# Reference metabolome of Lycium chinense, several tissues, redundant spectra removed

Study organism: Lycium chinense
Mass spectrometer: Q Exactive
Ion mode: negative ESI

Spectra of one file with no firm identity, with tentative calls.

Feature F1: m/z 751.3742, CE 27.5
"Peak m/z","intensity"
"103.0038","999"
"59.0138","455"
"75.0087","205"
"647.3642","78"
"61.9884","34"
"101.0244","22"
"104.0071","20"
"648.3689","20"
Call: Fragments with one fitting formula: 103.0038 C3H3O4-, 75.0087 C2H3O3-, 59.0138 C2H3O2-.

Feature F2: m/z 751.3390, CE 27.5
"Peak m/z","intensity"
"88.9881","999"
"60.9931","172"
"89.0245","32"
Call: Formula candidates: C34H55O18- (score 0.87, explains 94%). Under C34H55O18-: fragments: 88.9881 C2HO4-, 60.9931 CHO3-.

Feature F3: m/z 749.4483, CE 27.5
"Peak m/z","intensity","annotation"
"263.1651","999","C16H23O3-"
"97.0659","146","C6H9O-"
"121.1024","94","C9H13-"
"264.1687","87",""
"249.1859","71","C16H25O2-"
"157.0870","57","C8H13O3-"
"95.0502","39",""
"147.0816","38",""
"59.0139","30",""
"219.1753","24",""
"61.9883","23",""
Call: Tentative composition C41H65O12-. Confidence 0.51.

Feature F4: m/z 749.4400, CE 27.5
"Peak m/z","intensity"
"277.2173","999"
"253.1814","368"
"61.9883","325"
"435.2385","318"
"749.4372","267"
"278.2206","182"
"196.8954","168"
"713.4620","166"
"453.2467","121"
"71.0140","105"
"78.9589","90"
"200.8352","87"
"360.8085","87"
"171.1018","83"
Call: Fragments with one fitting formula: 71.0140 C3H3O2-.

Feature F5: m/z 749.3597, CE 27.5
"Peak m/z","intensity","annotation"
"645.3489","999","C32H53O13- (C3H4O4 lost)"
"59.0138","934","C2H3O2-"
"71.0138","613","C3H3O2-"
"663.3593","607",""
"89.0244","352","C3H5O3-"
"101.0244","317","C4H5O3-"
"113.0245","275","C5H5O3-"
"646.3530","193",""
"85.0295","177","C4H5O2-"
"705.3677","174",""
"119.0349","131","C4H7O4-"
"73.0295","126","C3H5O2-"
"501.3090","99","C26H45O9-"
"95.0139","98","C5H3O2-"
Call: C35H57O17-; most likely C35H58O17 as [M-H]-. No structure assigned. Confidence 0.73.

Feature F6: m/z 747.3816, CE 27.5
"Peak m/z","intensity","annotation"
"117.0194","999","C4H5O4-"
"116.9286","837",""
"73.0295","579","C3H5O2-"
"99.9258","97",""
"99.0088","91","C4H3O3-"
"117.9288","54",""
"629.3538","53",""
"118.0230","21",""
"59.0139","20",""
Call: Tentative composition C36H59O16-. Confidence 0.79.

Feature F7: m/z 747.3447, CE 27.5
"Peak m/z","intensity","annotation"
"747.3445","999","C35H55O17- (precursor)"
"99.0452","439","C5H7O2-"
"113.0245","283","C5H5O3-"
"349.1137","258",""
"71.0138","254","C3H3O2-"
"85.0295","252","C4H5O2-"
"59.0138","192","C2H3O2-"
"75.0088","145","C2H3O3-"
"99.0089","93","C4H3O3-"
"87.0088","79","C3H3O3-"
"267.0724","78","C9H15O9-"
"89.0243","72","C3H5O3-"
"95.0138","71","C5H3O2-"
"72.9932","63","C2HO3-"
Call: C35H55O17-; most likely C35H56O17 as [M-H]-. No structure assigned. Confidence 0.70.

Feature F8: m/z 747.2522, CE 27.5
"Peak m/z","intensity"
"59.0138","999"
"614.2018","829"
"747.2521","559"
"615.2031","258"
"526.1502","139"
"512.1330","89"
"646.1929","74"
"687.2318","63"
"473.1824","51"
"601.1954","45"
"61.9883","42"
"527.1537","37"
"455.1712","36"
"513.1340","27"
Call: Fragments with one fitting formula: 59.0138 C2H3O2-. Formula candidates: C37H39N4O13- (score 0.13, explains 92%).

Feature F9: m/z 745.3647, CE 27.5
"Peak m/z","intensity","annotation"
"629.3538","999",""
"71.0138","883","C3H3O2-"
"745.3649","282","C36H57O16- (precursor)"
"72.9931","279","C2HO3-"
"59.0138","242","C2H3O2-"
"630.3572","210",""
"101.0244","146","C4H5O3-"
"89.0244","107","C3H5O3-"
"85.0295","106","C4H5O2-"
"113.0245","100","C5H5O3-"
"115.0037","68","C4H3O4-"
"727.3546","67","C36H55O15- (H2O lost)"
"467.3014","66","C26H43O7-"
"73.0294","43","C3H5O2-"
Call: C36H57O16-; most likely C36H58O16 as [M-H]-. No structure assigned. Confidence 0.86.

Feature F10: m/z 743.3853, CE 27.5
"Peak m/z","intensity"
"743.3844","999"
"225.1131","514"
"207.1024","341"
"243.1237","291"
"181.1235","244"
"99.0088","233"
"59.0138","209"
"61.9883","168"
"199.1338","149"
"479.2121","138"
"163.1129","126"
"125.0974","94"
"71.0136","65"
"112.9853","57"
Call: Fragments with one fitting formula: 163.1129 C11H15O-, 125.0974 C8H13O-, 99.0088 C4H3O3-, 71.0136 C3H3O2-, 59.0138 C2H3O2-.

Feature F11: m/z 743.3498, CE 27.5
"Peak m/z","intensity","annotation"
"627.3386","999","C32H51O12- (C4H4O4 lost)"
"71.0138","293","C3H3O2-"
"59.0138","232","C2H3O2-"
"628.3419","224",""
"115.0038","150","C4H3O4-"
"101.0245","139","C4H5O3-"
"85.0296","112","C4H5O2-"
"225.1130","84","C12H17O4-"
"99.0088","81","C4H3O3-"
"61.9884","75",""
"113.0245","71","C5H5O3-"
"303.2326","66",""
"73.0295","62","C3H5O2-"
"243.1237","62","C12H19O5-"
Call: Tentative composition C36H55O16-. Confidence 0.82.

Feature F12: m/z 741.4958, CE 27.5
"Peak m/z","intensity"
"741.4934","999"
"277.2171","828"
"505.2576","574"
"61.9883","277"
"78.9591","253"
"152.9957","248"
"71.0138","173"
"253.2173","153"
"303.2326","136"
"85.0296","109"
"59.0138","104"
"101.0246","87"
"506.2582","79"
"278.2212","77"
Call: Fragments with one fitting formula: 101.0246 C4H5O3-, 85.0296 C4H5O2-, 71.0138 C3H3O2-, 59.0138 C2H3O2-.

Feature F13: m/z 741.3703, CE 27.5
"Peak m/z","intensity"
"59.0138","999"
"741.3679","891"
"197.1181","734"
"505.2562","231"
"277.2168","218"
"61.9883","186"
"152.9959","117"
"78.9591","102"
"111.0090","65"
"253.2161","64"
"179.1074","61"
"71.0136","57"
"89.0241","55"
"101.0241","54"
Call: Fragments with one fitting formula: 111.0090 C5H3O3-, 71.0136 C3H3O2-, 59.0138 C2H3O2-.

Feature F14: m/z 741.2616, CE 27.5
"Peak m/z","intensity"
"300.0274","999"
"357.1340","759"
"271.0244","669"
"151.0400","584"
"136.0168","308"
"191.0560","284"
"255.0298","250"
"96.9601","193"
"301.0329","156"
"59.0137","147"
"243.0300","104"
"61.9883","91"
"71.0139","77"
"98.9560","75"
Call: The ion is C34H45O18-.

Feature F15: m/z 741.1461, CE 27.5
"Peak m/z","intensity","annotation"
"121.0296","999","C7H5O2-"
"165.0193","723","C8H5O4-"
"61.9883","223",""
"59.0138","115","C2H3O2-"
"357.0615","85","C18H13O8-"
"209.1181","82",""
"505.2579","79",""
"277.2178","78",""
"741.1481","49","C38H29O16- (precursor)"
"78.9591","37",""
"166.0226","35",""
"253.2173","32",""
"122.0329","30",""
"152.9958","29",""
Call: Tentative composition C38H29O16-. Confidence 0.80.

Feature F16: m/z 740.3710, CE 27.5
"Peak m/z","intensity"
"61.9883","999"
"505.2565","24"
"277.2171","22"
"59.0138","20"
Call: Formula candidates: C46H50N3O6- (score 0.22, explains 93%).

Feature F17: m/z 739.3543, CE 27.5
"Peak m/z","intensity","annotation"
"739.3542","999","C37H55O15- (precursor)"
"629.3541","528",""
"71.0138","389","C3H3O2-"
"59.0138","347","C2H3O2-"
"101.0245","266","C4H5O3-"
"83.0139","228","C4H3O2-"
"89.0245","176","C3H5O3-"
"85.0295","175","C4H5O2-"
"61.9883","138",""
"113.0245","131","C5H5O3-"
"630.3572","101",""
"128.0718","85",""
"73.0294","80","C3H5O2-"
"127.0037","75","C5H3O4-"
Call: The ion is C37H55O15-. Confidence 0.95.

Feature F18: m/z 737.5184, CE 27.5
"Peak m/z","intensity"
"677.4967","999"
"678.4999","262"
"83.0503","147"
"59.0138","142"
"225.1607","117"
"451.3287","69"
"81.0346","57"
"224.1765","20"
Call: Fragments with one fitting formula: 83.0503 C5H7O-, 81.0346 C5H5O-, 59.0138 C2H3O2-.

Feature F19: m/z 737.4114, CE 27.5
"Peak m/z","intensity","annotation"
"737.4110","999","C39H61O13- (precursor)"
"197.1183","891","C11H17O3-"
"277.2171","306",""
"59.0138","95","C2H3O2-"
"179.1077","71","C11H15O2-"
"71.0138","55","C3H3O2-"
"198.1222","49",""
"241.1079","48",""
"253.0936","42","C9H17O8-"
"101.0242","39","C4H5O3-"
"223.0975","38","C12H15O4-"
"278.2207","34",""
"477.2003","32",""
"161.0973","30",""
Call: C39H61O13-; most likely C39H62O13 as [M-H]-. No structure assigned. Confidence 0.77.

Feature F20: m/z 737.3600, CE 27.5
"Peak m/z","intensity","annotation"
"88.9881","999","C2HO4-"
"60.9930","164","CHO3-"
"89.0244","53","C3H5O3-"
"647.3678","31",""
Call: Tentative composition C34H57O17-. Confidence 0.76.

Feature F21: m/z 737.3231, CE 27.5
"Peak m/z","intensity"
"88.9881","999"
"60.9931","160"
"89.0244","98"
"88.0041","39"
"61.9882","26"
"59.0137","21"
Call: Fragments with one fitting formula: 89.0244 C3H5O3-. Formula candidates: C46H45N2O7- (score 0.36, explains 96%).

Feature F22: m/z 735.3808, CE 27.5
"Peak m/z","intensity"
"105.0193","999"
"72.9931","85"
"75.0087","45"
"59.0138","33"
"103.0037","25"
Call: Fragments with one fitting formula: 105.0193 C3H5O4-, 72.9931 C2HO3-. Formula candidates: C48H51N2O5- (score 0.40, explains 94%).

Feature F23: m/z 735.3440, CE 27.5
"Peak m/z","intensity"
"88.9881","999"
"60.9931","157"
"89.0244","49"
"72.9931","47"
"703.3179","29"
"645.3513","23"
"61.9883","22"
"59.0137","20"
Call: Formula candidates: C34H55O17- (score 0.85, explains 91%); C47H47N2O6- (score 0.11, explains 96%). Under C34H55O17-: fragments: 89.0244 C3H5O3-, 88.9881 C2HO4-, 72.9931 C2HO3-, 60.9931 CHO3-.

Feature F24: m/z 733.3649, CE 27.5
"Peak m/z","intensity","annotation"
"629.3542","999","C32H53O12- (C3H4O4 lost)"
"59.0138","938","C2H3O2-"
"647.3650","772","C32H55O13- (C3H2O3 lost)"
"71.0138","624","C3H3O2-"
"101.0244","373","C4H5O3-"
"113.0243","324","C5H5O3-"
"85.0294","290","C4H5O2-"
"89.0245","289","C3H5O3-"
"630.3614","240",""
"648.3703","201",""
"73.0293","155","C3H5O2-"
"485.3113","122",""
"689.3805","107",""
"161.0454","100","C6H9O5-"
Call: C35H57O16-; most likely C35H58O16 as [M-H]-. No structure assigned. Confidence 0.84.

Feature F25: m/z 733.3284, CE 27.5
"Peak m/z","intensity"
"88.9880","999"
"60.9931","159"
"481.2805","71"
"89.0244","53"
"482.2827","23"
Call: Fragments with one fitting formula: 89.0244 C3H5O3-. Formula candidates: C39H49N4O8S- (score 0.18, explains 95%).

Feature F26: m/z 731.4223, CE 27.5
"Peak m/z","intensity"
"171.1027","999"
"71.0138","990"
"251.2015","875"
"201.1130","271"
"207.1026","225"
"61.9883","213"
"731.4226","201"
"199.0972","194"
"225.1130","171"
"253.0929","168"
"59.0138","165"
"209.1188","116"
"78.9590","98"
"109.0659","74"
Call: Fragments with one fitting formula: 109.0659 C7H9O-, 71.0138 C3H3O2-, 59.0138 C2H3O2-.

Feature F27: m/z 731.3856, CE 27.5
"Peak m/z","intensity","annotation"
"611.3455","999","C32H51O11- (C4H8O4 lost)"
"59.0138","890","C2H3O2-"
"629.3526","542",""
"71.0138","425","C3H3O2-"
"101.0245","326","C4H5O3-"
"113.0247","167","C5H5O3-"
"89.0244","162","C3H5O3-"
"85.0296","153","C4H5O2-"
"73.0295","131","C3H5O2-"
"339.7749","126",""
"83.0141","123","C4H3O2-"
"161.9586","116",""
"129.0623","115",""
"217.2284","115",""
Call: Tentative composition C36H59O15-. Confidence 0.58.

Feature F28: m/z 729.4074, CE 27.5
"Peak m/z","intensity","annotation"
"171.1026","999","C9H15O3-"
"71.0138","860","C3H3O2-"
"249.1858","723","C16H25O2-"
"75.0087","364","C2H3O3-"
"201.1132","267","C10H17O4-"
"207.1026","253","C12H15O3-"
"199.0974","223","C10H15O4-"
"225.1134","204","C12H17O4-"
"729.4062","197","C37H61O14- (precursor)"
"59.0137","193","C2H3O2-"
"253.0928","126","C9H17O8-"
"109.0659","92","C7H9O-"
"461.2060","77",""
"250.1886","69",""
Call: C37H61O14-; most likely C37H62O14 as [M-H]-. No structure assigned. Confidence 0.76.

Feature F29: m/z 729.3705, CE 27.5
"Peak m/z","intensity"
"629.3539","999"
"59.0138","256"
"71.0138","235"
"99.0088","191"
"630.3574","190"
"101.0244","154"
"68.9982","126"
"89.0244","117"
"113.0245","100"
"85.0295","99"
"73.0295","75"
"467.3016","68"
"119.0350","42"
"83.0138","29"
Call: C36H57O15-; most likely C36H58O15 as [M-H]-. No structure assigned.
